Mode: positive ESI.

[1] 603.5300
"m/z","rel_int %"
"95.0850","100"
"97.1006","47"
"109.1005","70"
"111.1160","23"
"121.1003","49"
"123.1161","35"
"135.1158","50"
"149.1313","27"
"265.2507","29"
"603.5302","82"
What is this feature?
Ion C39H71O4+, likely [M+H-H2O]+ of C39H72O5; structure open. Class: Glycerolipids. Confidence 0.90. It comes off at 65.0 min.
Peak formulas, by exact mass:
- m/z 603.5302 C39H71O4+ (precursor)
- m/z 265.2507 C18H33O+
- m/z 149.1313 C11H17+
- m/z 135.1158 C10H15+
- m/z 123.1161 C9H15+
- m/z 121.1003 C9H13+
- m/z 111.1160 C8H15+
- m/z 109.1005 C8H13+
- m/z 97.1006 C7H13+
- m/z 95.0850 C7H11+

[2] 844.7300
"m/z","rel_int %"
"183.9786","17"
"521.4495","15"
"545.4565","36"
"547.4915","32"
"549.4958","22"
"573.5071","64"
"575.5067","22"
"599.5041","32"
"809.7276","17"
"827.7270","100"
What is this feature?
Ion formula probably C53H98NO6+. This scan alone may not settle the call. Confidence 0.72. It comes off at 65.0 min.
Peak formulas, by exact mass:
- m/z 827.7270 C53H97NO5+•
- m/z 573.5071 C37H67NO3+•
- m/z 547.4915 C35H65NO3+•

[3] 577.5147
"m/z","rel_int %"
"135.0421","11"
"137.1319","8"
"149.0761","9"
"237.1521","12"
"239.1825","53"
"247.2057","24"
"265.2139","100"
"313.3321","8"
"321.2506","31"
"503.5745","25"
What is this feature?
Ion formula probably C37H69O4+. It comes off at 65.0 min.

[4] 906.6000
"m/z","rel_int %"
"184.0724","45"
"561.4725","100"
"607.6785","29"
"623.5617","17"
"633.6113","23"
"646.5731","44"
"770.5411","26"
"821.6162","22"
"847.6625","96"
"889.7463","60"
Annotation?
Ion formula probably C47H89NO13P+. It comes off at 65.1 min.

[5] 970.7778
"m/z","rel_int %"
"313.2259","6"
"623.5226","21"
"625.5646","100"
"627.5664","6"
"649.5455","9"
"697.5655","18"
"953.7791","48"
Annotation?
Ion formula probably C63H104NO6+. This scan alone may not settle the call. Confidence 0.84. It comes off at 65.3 min.
Peak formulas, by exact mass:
- m/z 953.7791 C63H103NO5+•
- m/z 625.5646 C46H73+
- m/z 623.5226 C41H69NO3+•

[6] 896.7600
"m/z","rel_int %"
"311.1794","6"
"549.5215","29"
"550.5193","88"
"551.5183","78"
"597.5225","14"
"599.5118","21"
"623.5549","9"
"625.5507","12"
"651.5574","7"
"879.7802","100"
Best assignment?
Ion formula probably C57H102NO6+. This scan alone may not settle the call. It comes off at 65.4 min.

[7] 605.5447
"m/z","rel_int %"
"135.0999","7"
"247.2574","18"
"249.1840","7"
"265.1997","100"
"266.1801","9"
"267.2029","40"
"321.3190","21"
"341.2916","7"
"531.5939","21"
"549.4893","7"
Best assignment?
The ion is C39H73O4+. This scan alone may not settle the call. It comes off at 65.5 min.

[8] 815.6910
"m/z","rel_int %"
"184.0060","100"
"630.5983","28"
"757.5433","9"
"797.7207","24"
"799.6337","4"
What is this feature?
Ion formula probably C47H96N2O6P+. This scan alone may not settle the call. It comes off at 65.6 min.

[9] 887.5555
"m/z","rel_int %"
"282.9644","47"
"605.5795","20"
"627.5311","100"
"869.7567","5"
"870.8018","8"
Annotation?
Ion C45H85NaO13P+, likely [M+Na]+ of C45H85O13P; structure open. Class: Glycerophospholipids. This scan alone may not settle the call. Confidence 0.93. It comes off at 65.7 min.
Peak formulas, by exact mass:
- m/z 627.5311 C41H71O4+
- m/z 605.5795 C38H78NaO3+

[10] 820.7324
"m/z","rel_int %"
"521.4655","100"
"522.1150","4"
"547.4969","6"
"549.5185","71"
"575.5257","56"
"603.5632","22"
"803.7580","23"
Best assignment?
Ion formula probably C51H98NO6+. This scan alone may not settle the call. It comes off at 65.8 min.

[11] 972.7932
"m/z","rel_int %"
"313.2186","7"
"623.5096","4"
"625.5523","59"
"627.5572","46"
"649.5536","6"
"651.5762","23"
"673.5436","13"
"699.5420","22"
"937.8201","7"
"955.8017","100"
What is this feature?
Ion formula probably C63H106NO6+. It comes off at 65.9 min.

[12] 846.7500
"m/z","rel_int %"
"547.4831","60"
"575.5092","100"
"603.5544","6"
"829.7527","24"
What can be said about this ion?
Ion formula probably C53H100NO6+. Confidence 0.79. It comes off at 65.9 min.

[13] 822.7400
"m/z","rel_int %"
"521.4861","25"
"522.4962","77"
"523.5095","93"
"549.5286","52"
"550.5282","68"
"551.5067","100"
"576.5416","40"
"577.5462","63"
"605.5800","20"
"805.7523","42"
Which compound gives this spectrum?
Ion formula probably C51H98NO6+. What was isolated is the M+2 isotope of that ion. It comes off at 65.9 min.

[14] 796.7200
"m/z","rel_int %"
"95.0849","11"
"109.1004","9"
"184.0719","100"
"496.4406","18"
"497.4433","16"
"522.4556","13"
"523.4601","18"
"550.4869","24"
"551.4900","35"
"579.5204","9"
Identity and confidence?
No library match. Formula: undetermined. Low-mass fragments fit 109.1004 C8H13+, 95.0849 C7H11+. It comes off at 66.1 min.

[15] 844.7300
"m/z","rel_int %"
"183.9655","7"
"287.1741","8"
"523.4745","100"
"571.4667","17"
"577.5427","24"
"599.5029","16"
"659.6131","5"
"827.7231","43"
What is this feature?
The ion is C53H98NO6+. This scan alone may not settle the call. It comes off at 66.1 min.

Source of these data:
Source: Homo sapiens
Mass spectrometer: LTQ Orbitrap Velos
Preparation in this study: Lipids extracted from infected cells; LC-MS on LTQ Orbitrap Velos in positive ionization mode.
Strain: 2B4
Treatment: icSARS-CoV delta ORF6 mutant infection
Dose: MOI 5
Time: 36 h post-infection
Material: cells
Method: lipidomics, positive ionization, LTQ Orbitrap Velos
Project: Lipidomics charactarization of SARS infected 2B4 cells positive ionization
Keywords: proteomics
Accession: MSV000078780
